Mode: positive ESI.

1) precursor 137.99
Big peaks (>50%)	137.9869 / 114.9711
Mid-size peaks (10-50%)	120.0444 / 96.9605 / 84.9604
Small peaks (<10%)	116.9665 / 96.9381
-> Likely inorganic or metal-containing ion. Confidence 0.80. Observed at 191 s.

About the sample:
Organism: Streptomyces albus
Acquired on: Q Exactive
Preparation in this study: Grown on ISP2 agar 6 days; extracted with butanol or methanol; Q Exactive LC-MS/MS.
Medium: ISP2 agar
Strain: J1074
Extract: methanol
Time: 6 days
Study: Streptomyces albus J1074
